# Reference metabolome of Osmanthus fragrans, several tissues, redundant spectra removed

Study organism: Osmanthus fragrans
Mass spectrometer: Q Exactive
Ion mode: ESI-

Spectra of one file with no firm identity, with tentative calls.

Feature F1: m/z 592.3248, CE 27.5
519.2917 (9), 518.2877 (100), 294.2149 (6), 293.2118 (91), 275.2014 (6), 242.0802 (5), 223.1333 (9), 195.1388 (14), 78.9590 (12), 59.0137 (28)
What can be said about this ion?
Ion formula C28H51NO10P-; adduct and structure open.

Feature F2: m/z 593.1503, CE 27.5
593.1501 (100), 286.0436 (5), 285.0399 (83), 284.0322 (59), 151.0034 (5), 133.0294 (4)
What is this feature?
[M-H]- of C27H30O15; a weak lead is Veronicastroside, CC1OC(OC2C(Oc3cc(O)c4c(=O)cc(-c5ccc(O)c(O)c5)oc4c3)OC(CO)C(O)C2O)C(O)C(O)C1O or something close to it.

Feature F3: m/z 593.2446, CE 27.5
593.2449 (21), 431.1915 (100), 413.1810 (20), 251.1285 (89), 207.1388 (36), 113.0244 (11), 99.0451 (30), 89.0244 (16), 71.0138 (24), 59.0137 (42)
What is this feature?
C26H41O15-; most likely C26H42O15 as [M-H]-. No structure assigned.

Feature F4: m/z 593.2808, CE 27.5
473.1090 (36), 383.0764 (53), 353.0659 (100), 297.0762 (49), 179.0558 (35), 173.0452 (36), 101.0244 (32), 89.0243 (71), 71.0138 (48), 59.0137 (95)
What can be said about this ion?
Small ions: 101.0244 C4H5O3-, 89.0243 C3H5O3-, 71.0138 C3H3O2-, 59.0137 C2H3O2-.

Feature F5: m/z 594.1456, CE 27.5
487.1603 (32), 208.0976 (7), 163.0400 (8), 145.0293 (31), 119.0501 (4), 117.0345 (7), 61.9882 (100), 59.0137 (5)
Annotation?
Small ions: 117.0345 C8H5O-, 59.0137 C2H3O2-.

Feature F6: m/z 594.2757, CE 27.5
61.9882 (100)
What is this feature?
No annotation.

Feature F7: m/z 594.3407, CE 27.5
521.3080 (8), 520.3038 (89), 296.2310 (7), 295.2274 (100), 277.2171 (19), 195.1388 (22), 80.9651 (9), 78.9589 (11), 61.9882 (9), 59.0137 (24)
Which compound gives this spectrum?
Ion formula C28H53NO10P-; adduct and structure open.

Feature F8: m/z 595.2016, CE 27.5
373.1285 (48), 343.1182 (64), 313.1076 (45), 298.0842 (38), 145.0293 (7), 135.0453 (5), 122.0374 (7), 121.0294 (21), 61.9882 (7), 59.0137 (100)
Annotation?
Small ions: 121.0294 C7H5O2-, 59.0137 C2H3O2-.

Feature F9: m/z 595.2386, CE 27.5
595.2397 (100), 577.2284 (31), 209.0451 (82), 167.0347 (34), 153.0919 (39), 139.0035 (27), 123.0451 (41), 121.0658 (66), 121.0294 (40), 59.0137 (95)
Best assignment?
Mass differences fit H2O to 577.2284. Small ions: 123.0451 C7H7O2-, 121.0658 C8H9O-, 121.0294 C7H5O2-, 59.0137 C2H3O2-. Formula candidates: C34H35N4O4S- (score 0.15, explains 95%).

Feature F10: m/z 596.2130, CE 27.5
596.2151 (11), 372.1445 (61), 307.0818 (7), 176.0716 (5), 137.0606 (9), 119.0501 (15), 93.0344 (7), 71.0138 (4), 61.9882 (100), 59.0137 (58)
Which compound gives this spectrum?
Small ions: 119.0501 C8H7O-, 93.0344 C6H5O-, 59.0137 C2H3O2-.

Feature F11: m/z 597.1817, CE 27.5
315.0870 (38), 307.0819 (100), 273.0765 (25), 195.0660 (26, C10H11O4-), 139.0036 (27), 111.0087 (45, C5H3O3-), 101.0243 (31, C4H5O3-), 89.0244 (34, C3H5O3-), 71.0138 (36, C3H3O2-), 59.0137 (87, C2H3O2-)
Best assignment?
Best ion formula, uncertain: C27H33O15-.

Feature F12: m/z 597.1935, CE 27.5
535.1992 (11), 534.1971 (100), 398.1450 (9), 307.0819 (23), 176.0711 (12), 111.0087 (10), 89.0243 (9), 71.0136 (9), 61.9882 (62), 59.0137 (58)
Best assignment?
Small ions: 111.0087 C5H3O3-, 89.0243 C3H5O3-, 71.0136 C3H3O2-, 59.0137 C2H3O2-. Formula candidates: C18H37N4O16S- (score 0.35, explains 93%).

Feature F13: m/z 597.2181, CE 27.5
461.1447 (26), 375.1442 (94), 345.1339 (26), 195.0660 (71, C10H11O4-), 179.0710 (100, C10H11O3-), 165.0555 (78, C9H9O3-), 164.0479 (37, C9H8O3-•), 150.0321 (62, C8H6O3-•), 146.0372 (38, C9H6O2-•), 59.0137 (28, C2H3O2-)
Annotation?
[M+CH3COO]- of C26H34O12; a weak lead is Olivil 4'-O-glucoside, COc1cc(C2OCC(O)(Cc3ccc(OC4OC(CO)C(O)C(O)C4O)c(OC)c3)C2CO)ccc1O or something close to it. Class: Lignan glycosides.
Candidates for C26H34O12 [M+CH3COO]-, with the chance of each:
Olivil 4'-O-glucoside, COc1cc(C2OCC(O)(Cc3ccc(OC4OC(CO)C(O)C(O)C4O)c(OC)c3)C2CO)ccc1O 0.21
olivil 4-O-glucopyranoside, COc1cc(CC2(O)COC(c3ccc(OC4OC(CO)C(O)C(O)C4O)c(OC)c3)C2CO)ccc1O 0.05
Citrusin A, COc1cc(C=CCO)ccc1OC(CO)C(O)c1ccc(OC2OC(CO)C(O)C(O)C2O)c(OC)c1 0.04
none of these 0.70

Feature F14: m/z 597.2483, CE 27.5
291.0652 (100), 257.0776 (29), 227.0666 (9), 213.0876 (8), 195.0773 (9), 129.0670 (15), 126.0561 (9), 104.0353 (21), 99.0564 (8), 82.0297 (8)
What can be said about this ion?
Small ions: 129.0670 C5H9N2O2-, 126.0561 C6H8NO2-, 104.0353 C3H6NO3-, 99.0564 C4H7N2O-, 82.0297 C4H4NO-.

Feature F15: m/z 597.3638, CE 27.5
297.2428 (7), 281.1029 (13, C14H17O6-), 269.2478 (25), 255.2326 (100, C16H31O2-), 119.0502 (19, C8H7O-), 113.0242 (7, C5H5O3-), 101.0244 (7, C4H5O3-), 89.0241 (7, C3H5O3-), 71.0137 (13, C3H3O2-), 59.0137 (33, C2H3O2-)
Best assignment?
Best ion formula, uncertain: C32H53O10-.

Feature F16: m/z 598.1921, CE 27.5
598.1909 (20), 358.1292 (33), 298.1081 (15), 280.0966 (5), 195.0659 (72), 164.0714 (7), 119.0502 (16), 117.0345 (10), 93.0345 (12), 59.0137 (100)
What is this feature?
Small ions: 117.0345 C8H5O-, 93.0345 C6H5O-, 59.0137 C2H3O2-.

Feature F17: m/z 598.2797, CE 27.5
598.2805 (12, C28H44N3O9S- (precursor)), 306.0762 (100, C15H14O7-•), 272.0884 (30, C16H16O2S-•), 254.0777 (17, C16H14OS-•), 179.0464 (12, C8H7N2O3-), 160.0072 (14, C5H6NO3S-), 143.0461 (52, C5H7N2O3-), 128.0353 (38, C5H6NO3-), 99.0563 (16, C4H7N2O-), 74.0246 (14, C2H4NO2-)
Identity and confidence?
C28H44N3O9S-; most likely C28H45N3O9S as [M-H]-. No structure assigned.

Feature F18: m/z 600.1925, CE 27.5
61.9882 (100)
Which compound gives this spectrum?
No confident match or formula.

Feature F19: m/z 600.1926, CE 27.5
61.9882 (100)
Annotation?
Unknown.

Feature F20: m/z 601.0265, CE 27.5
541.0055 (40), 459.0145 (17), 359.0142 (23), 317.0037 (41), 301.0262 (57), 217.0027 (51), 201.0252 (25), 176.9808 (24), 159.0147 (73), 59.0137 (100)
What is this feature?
Mass differences fit C2H4O2 to 541.0055. Small ions: 59.0137 C2H3O2-.

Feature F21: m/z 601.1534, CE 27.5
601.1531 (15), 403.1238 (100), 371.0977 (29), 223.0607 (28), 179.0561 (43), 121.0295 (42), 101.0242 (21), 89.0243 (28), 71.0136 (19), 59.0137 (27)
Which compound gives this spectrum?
Small ions: 101.0242 C4H5O3-, 89.0243 C3H5O3-, 71.0136 C3H3O2-, 59.0137 C2H3O2-.

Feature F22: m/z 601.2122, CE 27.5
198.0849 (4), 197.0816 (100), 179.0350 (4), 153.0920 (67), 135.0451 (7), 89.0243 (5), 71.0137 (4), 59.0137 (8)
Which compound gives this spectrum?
Small ions: 89.0243 C3H5O3-, 59.0137 C2H3O2-.

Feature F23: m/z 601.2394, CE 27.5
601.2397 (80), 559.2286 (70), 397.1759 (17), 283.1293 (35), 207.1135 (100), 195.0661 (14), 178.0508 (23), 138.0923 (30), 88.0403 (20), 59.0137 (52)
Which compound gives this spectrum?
Mass differences fit C2H2O to 559.2286. Small ions: 88.0403 C3H6NO2-, 59.0137 C2H3O2-.

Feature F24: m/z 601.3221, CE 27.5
341.1084 (47), 277.2168 (100), 179.0559 (19, C6H11O6-), 119.0349 (19, C4H7O4-), 113.0244 (24, C5H5O3-), 101.0243 (27, C4H5O3-), 89.0244 (49, C3H5O3-), 87.0087 (18, C3H3O3-), 71.0138 (51, C3H3O2-), 59.0137 (53, C2H3O2-)
Best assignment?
C30H49O12-; most likely C30H50O12 as [M-H]-. No structure assigned.
Candidates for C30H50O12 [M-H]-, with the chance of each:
CCC=CCC=CCC=CCCCCCCCC(=O)OCC1OC(OC2(CO)OC(CO)C(O)C2O)C(O)C(O)C1O 0.11
CCC=CCC=CCC=CCCCCCCCC(=O)OCC1OC(CO)(OC2OC(CO)C(O)C(O)C2O)C(O)C1O 0.04
none of these 0.85

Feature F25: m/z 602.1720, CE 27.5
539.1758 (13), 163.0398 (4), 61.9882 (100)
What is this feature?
Not annotated.

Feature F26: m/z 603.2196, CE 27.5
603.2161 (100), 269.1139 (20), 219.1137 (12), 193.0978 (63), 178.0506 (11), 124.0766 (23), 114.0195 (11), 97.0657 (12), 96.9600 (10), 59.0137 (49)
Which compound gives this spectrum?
Small ions: 124.0766 C7H10NO-, 114.0195 C4H4NO3-, 97.0657 C6H9O-, 59.0137 C2H3O2-.

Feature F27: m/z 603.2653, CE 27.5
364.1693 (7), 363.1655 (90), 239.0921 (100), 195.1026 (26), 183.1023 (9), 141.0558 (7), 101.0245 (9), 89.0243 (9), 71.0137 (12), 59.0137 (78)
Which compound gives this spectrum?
Best ion formula, uncertain: C28H43O14-.

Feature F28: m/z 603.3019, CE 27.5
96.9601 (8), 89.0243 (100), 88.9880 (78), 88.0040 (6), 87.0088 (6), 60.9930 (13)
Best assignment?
Small ions: 89.0243 C3H5O3-, 87.0088 C3H3O3-. Formula candidates: C34H43N4O4S- (score 0.13, explains 91%).

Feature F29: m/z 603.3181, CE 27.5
603.3165 (22, C33H47O10- (precursor)), 424.2557 (10), 423.2535 (100), 379.2633 (9), 119.0348 (10, C4H7O4-), 101.0243 (13, C4H5O3-), 99.0451 (18, C5H7O2-), 89.0243 (22, C3H5O3-), 71.0138 (25, C3H3O2-), 59.0137 (41, C2H3O2-)
Which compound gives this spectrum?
C33H47O10-; most likely C33H48O10 as [M-H]-. No structure assigned.

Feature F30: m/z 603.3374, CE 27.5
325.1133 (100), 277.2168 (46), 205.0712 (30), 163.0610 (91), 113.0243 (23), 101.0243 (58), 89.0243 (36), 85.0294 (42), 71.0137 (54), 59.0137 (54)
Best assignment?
Small ions: 113.0243 C5H5O3-, 101.0243 C4H5O3-, 89.0243 C3H5O3-, 85.0294 C4H5O2-, 71.0137 C3H3O2-, 59.0137 C2H3O2-.

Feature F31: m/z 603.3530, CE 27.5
59.0137 (100, C2H3O2-)
Best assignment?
Best ion formula, uncertain: C34H51O9-.

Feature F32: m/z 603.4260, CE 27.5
603.4260 (100, C36H59O7- (precursor)), 455.3531 (19, C30H47O3-), 311.2225 (64, C18H31O4-), 309.2065 (78), 293.2126 (13, C18H29O3-), 291.1968 (27, C18H27O3-), 273.1858 (19, C18H25O2-), 261.1857 (9, C17H25O2-), 171.1024 (69, C9H15O3-), 119.0864 (10, C9H11-)
What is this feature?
Best ion formula, uncertain: C36H59O7-.

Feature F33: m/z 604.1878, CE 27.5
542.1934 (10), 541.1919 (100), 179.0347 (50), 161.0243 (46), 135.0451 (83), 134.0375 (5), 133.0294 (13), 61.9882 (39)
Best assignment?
Not annotated.

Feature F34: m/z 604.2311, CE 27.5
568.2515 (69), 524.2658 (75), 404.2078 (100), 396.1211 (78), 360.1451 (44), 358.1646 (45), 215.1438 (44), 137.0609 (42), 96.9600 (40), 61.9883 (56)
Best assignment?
Mass differences fit HPO3 to 524.2658.
